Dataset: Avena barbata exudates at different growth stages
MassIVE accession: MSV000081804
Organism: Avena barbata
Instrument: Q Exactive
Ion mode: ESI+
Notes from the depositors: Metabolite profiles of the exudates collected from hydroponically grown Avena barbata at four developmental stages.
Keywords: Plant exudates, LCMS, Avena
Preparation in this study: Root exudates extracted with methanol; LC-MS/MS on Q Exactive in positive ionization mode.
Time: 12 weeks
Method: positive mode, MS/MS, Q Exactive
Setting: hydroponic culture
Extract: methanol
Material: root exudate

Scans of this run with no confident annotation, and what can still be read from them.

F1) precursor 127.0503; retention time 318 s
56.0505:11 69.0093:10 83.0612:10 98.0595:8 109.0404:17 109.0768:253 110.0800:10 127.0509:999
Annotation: By mass alone: 109.0404 C5H5N2O+.

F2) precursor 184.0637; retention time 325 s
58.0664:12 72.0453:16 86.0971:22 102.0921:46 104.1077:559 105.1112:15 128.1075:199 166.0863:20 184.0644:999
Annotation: By mass alone: 104.1077 C5H14NO+, 102.0921 C5H12NO+.

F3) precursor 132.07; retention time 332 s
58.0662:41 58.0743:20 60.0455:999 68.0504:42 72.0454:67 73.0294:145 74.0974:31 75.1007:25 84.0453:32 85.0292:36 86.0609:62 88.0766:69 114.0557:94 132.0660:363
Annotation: Unknown.

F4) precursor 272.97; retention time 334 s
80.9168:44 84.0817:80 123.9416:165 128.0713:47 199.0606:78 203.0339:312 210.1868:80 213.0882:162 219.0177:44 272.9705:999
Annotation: Unknown.

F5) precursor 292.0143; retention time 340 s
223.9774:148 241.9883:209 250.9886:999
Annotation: Likely inorganic or metal-containing ion. Estimated probability 0.80.

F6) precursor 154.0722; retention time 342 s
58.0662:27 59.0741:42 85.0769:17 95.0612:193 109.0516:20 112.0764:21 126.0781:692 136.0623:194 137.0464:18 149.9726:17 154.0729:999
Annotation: By mass alone: 136.0623 C5H6N5+. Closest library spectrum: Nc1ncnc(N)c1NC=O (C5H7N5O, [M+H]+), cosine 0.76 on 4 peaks; too weak to name it.

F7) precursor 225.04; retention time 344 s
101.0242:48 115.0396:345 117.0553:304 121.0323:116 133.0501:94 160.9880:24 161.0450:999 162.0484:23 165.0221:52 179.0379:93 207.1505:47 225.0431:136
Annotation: By mass alone: 115.0396 C5H7O3+.

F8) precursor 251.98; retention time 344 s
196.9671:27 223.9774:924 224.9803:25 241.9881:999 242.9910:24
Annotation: Likely inorganic or metal-containing ion. Estimated probability 0.80.

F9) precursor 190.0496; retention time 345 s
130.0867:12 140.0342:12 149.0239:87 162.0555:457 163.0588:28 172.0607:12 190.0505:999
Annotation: No confident match or formula.

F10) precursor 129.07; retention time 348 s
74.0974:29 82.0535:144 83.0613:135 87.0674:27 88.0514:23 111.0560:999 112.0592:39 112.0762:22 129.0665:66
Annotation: Unknown.

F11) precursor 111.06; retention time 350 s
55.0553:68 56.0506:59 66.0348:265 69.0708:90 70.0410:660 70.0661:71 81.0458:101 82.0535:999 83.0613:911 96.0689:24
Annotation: No confident match or formula.

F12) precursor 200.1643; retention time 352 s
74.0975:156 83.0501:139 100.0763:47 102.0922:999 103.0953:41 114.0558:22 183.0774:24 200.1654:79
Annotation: By mass alone: 102.0922 C5H12NO+, 83.0501 C5H7O+.

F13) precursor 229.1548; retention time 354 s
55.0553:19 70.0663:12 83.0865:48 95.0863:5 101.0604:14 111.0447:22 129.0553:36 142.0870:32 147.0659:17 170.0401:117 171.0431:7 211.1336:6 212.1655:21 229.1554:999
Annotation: By mass alone: 142.0870 C7H12NO2+, 129.0553 C6H9O3+, 111.0447 C6H7O2+, 101.0604 C5H9O2+, 83.0865 C6H11+.

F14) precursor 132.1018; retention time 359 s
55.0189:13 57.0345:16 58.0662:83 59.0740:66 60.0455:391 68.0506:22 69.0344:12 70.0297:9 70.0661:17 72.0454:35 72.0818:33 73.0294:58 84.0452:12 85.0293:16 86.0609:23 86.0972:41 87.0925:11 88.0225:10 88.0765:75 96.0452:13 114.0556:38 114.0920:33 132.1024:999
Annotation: By mass alone: 114.0920 C6H12NO+, 88.0765 C4H10NO+, 86.0972 C5H12N+, 86.0609 C4H8NO+, 73.0294 C3H5O2+.

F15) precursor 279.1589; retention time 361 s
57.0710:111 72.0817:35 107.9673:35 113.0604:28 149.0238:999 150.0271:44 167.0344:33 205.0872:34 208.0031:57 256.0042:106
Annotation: No confident match or formula.

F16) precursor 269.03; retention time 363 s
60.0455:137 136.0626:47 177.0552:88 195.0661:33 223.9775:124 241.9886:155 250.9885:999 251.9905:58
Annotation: Likely inorganic or metal-containing ion. Estimated probability 0.80.

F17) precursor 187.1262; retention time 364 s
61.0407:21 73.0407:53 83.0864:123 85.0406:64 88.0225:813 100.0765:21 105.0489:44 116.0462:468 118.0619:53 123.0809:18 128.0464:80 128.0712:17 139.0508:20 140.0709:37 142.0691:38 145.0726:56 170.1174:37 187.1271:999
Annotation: By mass alone: 83.0864 C6H11+.

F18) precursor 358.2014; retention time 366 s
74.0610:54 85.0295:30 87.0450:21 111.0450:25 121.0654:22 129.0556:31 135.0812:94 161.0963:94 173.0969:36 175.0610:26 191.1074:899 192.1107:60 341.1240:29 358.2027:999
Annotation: By mass alone: 135.0812 C9H11O+.

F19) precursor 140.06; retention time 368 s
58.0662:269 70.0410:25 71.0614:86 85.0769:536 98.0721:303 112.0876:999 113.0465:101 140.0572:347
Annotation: No annotation.
